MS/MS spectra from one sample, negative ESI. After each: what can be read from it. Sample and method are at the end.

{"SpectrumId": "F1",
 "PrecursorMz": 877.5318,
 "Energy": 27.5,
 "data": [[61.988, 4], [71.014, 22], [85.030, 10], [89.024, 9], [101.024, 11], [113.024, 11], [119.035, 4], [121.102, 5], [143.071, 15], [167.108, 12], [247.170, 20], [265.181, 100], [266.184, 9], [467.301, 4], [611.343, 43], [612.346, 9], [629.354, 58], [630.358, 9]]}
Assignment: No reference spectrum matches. No confident formula. By mass alone: 143.071 C7H11O3-, 113.024 C5H5O3-, 101.024 C4H5O3-, 89.024 C3H5O3-, 85.030 C4H5O2-, 71.014 C3H3O2-.

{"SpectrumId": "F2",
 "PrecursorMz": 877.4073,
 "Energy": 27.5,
 "data": [[71.014, 79, "C3H3O2-"], [73.030, 15, "C3H5O2-"], [83.014, 13, "C4H3O2-"], [85.030, 31, "C4H5O2-"], [89.024, 38, "C3H5O3-"], [95.014, 11, "C5H3O2-"], [101.024, 42, "C4H5O3-"], [113.024, 34, "C5H5O3-"], [119.035, 11, "C4H7O4-"], [125.025, 15, "C6H5O3-"], [161.046, 11, "C6H9O5-"], [611.344, 17, "C32H51O11-"], [629.354, 22], [773.396, 100, "C38H61O16-"], [774.400, 21], [791.406, 77], [792.414, 15], [833.416, 18]]}
Assignment: [M-H]- of C41H66O20; probably Nicotianoside XI, C=CC(C)(CCC=C(C)CCC=C(C)CCC=C(C)COC1OC(COC(=O)CC(=O)O)C(O)C(O)C1OC1OC(CO)C(O)C(O)C1O)OC1OC(CO)C(O)C(O)C1O or a near isomer. Confidence 0.76.

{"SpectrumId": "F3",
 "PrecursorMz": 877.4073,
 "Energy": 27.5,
 "data": [[71.014, 62, "C3H3O2-"], [73.029, 36, "C3H5O2-"], [85.030, 34, "C4H5O2-"], [87.009, 19, "C3H3O3-"], [89.024, 28, "C3H5O3-"], [101.024, 48, "C4H5O3-"], [103.040, 10, "C4H7O3-"], [113.024, 19, "C5H5O3-"], [125.024, 17, "C6H5O3-"], [131.035, 13, "C5H7O4-"], [143.035, 14, "C6H7O4-"], [163.061, 23, "C6H11O5-"], [205.072, 12, "C8H13O6-"], [773.396, 100], [774.400, 24], [791.407, 74, "C38H63O17- loss of C3H2O3"], [792.413, 15], [833.422, 14, "C40H65O18- loss of CO2"]]}
Assignment: Ion formula C41H65O20-; adduct and structure open. Confidence 0.99.

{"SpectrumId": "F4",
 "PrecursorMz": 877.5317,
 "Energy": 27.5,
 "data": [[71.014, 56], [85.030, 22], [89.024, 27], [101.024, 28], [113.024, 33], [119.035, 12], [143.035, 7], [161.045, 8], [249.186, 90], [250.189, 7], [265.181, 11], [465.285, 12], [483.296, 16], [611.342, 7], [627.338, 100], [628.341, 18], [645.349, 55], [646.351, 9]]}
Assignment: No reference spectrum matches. No confident formula. By mass alone: 113.024 C5H5O3-, 101.024 C4H5O3-, 89.024 C3H5O3-, 85.030 C4H5O2-, 71.014 C3H3O2-. Possible markers: 113.024 (hexuronic acid or hexose fragment), 89.024 (lactate).

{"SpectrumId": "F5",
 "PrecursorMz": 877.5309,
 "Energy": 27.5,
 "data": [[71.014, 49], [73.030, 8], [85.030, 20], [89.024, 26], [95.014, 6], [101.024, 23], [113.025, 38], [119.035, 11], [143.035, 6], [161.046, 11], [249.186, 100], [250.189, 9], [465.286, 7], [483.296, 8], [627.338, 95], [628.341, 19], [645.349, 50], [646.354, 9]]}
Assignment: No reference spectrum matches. No confident formula. By mass alone: 113.025 C5H5O3-, 101.024 C4H5O3-, 95.014 C5H3O2-, 89.024 C3H5O3-, 85.030 C4H5O2-, 73.030 C3H5O2-, 71.014 C3H3O2-. Possible markers: 113.025 (hexuronic acid or hexose fragment), 89.024 (lactate).

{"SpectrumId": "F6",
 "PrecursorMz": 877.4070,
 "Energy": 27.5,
 "data": [[71.014, 66, "C3H3O2-"], [73.030, 14, "C3H5O2-"], [85.030, 23, "C4H5O2-"], [87.009, 9, "C3H3O3-"], [89.024, 29, "C3H5O3-"], [99.009, 7, "C4H3O3-"], [101.024, 37, "C4H5O3-"], [113.025, 24, "C5H5O3-"], [119.035, 10, "C4H7O4-"], [125.024, 11, "C6H5O3-"], [161.046, 11, "C6H9O5-"], [611.345, 14, "C32H51O11-"], [629.353, 14], [773.397, 100, "C38H61O16-"], [774.403, 22], [791.407, 71, "C38H63O17- loss of C3H2O3"], [792.410, 17], [833.413, 17]]}
Assignment: [M-H]- of C41H66O20; probably Nicotianoside XI, C=CC(C)(CCC=C(C)CCC=C(C)CCC=C(C)COC1OC(COC(=O)CC(=O)O)C(O)C(O)C1OC1OC(CO)C(O)C(O)C1O)OC1OC(CO)C(O)C(O)C1O or a near isomer. Confidence 0.76.

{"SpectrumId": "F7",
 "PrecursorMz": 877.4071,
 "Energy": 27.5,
 "data": [[71.014, 91, "C3H3O2-"], [73.029, 18, "C3H5O2-"], [83.014, 19, "C4H3O2-"], [85.029, 43, "C4H5O2-"], [87.009, 13, "C3H3O3-"], [89.024, 45, "C3H5O3-"], [95.014, 15, "C5H3O2-"], [101.024, 56, "C4H5O3-"], [113.025, 49, "C5H5O3-"], [119.035, 18, "C4H7O4-"], [611.342, 18], [629.353, 37], [773.395, 50], [774.398, 17], [791.407, 100, "C38H63O17- loss of C3H2O3"], [792.410, 24], [833.417, 50], [834.417, 13]]}
Assignment: [M-H]- of C41H66O20; probably Nicotianoside XI, C=CC(C)(CCC=C(C)CCC=C(C)CCC=C(C)COC1OC(COC(=O)CC(=O)O)C(O)C(O)C1OC1OC(CO)C(O)C(O)C1O)OC1OC(CO)C(O)C(O)C1O or a near isomer. Confidence 0.76.

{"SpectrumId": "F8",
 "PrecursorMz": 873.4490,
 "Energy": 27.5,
 "data": [[71.014, 15, "C3H3O2-"], [71.050, 4, "C4H7O-"], [85.029, 4, "C4H5O2-"], [87.009, 3, "C3H3O3-"], [89.024, 9, "C3H5O3-"], [99.009, 18, "C4H3O3-"], [101.024, 8, "C4H5O3-"], [113.024, 4, "C5H5O3-"], [125.097, 7, "C8H13O-"], [163.113, 9, "C11H15O-"], [181.123, 18, "C11H17O2-"], [199.134, 13, "C11H19O3-"], [207.103, 34, "C12H15O3-"], [225.113, 46, "C12H17O4-"], [243.124, 24, "C12H19O5-"], [249.186, 8], [641.266, 4], [873.449, 100, "C43H69O18- (precursor)"]]}
Assignment: Ion formula probably C43H69O18-. Confidence 0.65.

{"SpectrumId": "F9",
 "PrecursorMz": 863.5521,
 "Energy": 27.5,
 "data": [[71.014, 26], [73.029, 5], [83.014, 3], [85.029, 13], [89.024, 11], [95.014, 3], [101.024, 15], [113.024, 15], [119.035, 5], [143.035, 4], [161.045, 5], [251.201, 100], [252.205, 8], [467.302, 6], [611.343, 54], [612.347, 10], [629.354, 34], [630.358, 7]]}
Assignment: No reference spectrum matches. No confident formula. By mass alone: 113.024 C5H5O3-, 101.024 C4H5O3-, 89.024 C3H5O3-, 85.029 C4H5O2-, 73.029 C3H5O2-, 71.014 C3H3O2-. Possible markers: 113.024 (hexuronic acid or hexose fragment).

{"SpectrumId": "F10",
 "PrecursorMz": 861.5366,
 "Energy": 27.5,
 "data": [[71.014, 35, "C3H3O2-"], [73.029, 7, "C3H5O2-"], [83.014, 5, "C4H3O2-"], [85.030, 16, "C4H5O2-"], [89.024, 14, "C3H5O3-"], [101.024, 18, "C4H5O3-"], [113.025, 23, "C5H5O3-"], [119.035, 6, "C4H7O4-"], [143.035, 4, "C6H7O4-"], [161.046, 8, "C6H9O5-"], [249.186, 100, "C16H25O2-"], [250.189, 8], [449.291, 4], [467.301, 6, "C26H43O7-"], [611.344, 77, "C32H51O11-"], [612.347, 14], [629.354, 47, "C32H53O12-"], [630.359, 8]]}
Assignment: Ion formula probably C48H77O13-. Confidence 0.63.

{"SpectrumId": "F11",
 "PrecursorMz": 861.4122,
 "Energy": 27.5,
 "data": [[71.014, 91, "C3H3O2-"], [73.030, 33, "C3H5O2-"], [83.014, 14, "C4H3O2-"], [85.030, 42, "C4H5O2-"], [87.009, 16, "C3H3O3-"], [89.024, 40, "C3H5O3-"], [101.024, 47, "C4H5O3-"], [113.024, 44, "C5H5O3-"], [124.017, 14, "C6H4O3-•"], [125.024, 41, "C6H5O3-"], [187.025, 20, "C7H7O6-"], [611.343, 28], [629.357, 33, "C32H53O12-"], [757.401, 87], [758.402, 25], [775.412, 100], [776.417, 24], [817.422, 31]]}
Assignment: Ion formula C41H65O19-; adduct and structure open. Confidence 1.00.

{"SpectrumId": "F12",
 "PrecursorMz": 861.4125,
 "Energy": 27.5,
 "data": [[71.014, 59, "C3H3O2-"], [73.029, 33, "C3H5O2-"], [83.014, 13, "C4H3O2-"], [85.030, 39, "C4H5O2-"], [87.009, 15, "C3H3O3-"], [89.024, 25, "C3H5O3-"], [97.029, 8, "C5H5O2-"], [101.024, 40, "C4H5O3-"], [113.025, 17, "C5H5O3-"], [119.035, 11, "C4H7O4-"], [124.017, 8], [125.024, 18, "C6H5O3-"], [143.035, 13, "C6H7O4-"], [611.344, 10, "C32H51O11-"], [757.401, 100], [758.405, 29], [775.412, 62, "C38H63O16- loss of C3H2O3"], [776.417, 19]]}
Assignment: Ion formula C41H65O19-; adduct and structure open. Confidence 1.00.

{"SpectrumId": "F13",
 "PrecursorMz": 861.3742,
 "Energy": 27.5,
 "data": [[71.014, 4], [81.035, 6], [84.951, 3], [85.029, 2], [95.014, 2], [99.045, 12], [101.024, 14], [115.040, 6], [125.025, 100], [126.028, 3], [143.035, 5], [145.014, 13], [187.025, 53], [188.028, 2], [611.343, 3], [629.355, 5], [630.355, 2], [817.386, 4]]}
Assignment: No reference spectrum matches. No confident formula. By mass alone: 125.025 C6H5O3-, 115.040 C5H7O3-, 101.024 C4H5O3-, 99.045 C5H7O2-, 81.035 C5H5O-.

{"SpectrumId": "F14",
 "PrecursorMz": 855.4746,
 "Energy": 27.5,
 "data": [[69.035, 3, "C4H5O-"], [71.014, 13, "C3H3O2-"], [71.050, 5, "C4H7O-"], [85.030, 3, "C4H5O2-"], [89.025, 3, "C3H5O3-"], [97.030, 7, "C5H5O2-"], [97.066, 4, "C6H9O-"], [99.009, 20, "C4H3O3-"], [101.025, 5, "C4H5O3-"], [113.025, 3, "C5H5O3-"], [125.097, 8, "C8H13O-"], [163.113, 13, "C11H15O-"], [181.123, 21, "C11H17O2-"], [199.134, 15, "C11H19O3-"], [207.103, 30, "C12H15O3-"], [225.113, 46, "C12H17O4-"], [243.124, 24, "C12H19O5-"], [855.474, 100, "C44H71O16- (precursor)"]]}
Assignment: Ion formula probably C44H71O16-. Confidence 0.79.

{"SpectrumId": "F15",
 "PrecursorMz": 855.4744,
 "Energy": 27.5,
 "data": [[71.014, 14, "C3H3O2-"], [71.050, 5, "C4H7O-"], [85.030, 5, "C4H5O2-"], [89.024, 4, "C3H5O3-"], [97.029, 5, "C5H5O2-"], [97.066, 4, "C6H9O-"], [99.009, 23, "C4H3O3-"], [101.024, 6, "C4H5O3-"], [113.024, 4, "C5H5O3-"], [125.097, 10, "C8H13O-"], [163.113, 14, "C11H15O-"], [181.123, 18, "C11H17O2-"], [199.134, 12, "C11H19O3-"], [207.103, 29, "C12H15O3-"], [225.113, 36, "C12H17O4-"], [243.124, 19, "C12H19O5-"], [677.426, 4], [855.474, 100, "C44H71O16- (precursor)"]]}
Assignment: Ion formula probably C44H71O16-. Confidence 0.79.

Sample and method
Species named by the depositors: Lycium chinense
Mass spectrometer: Q Exactive
Data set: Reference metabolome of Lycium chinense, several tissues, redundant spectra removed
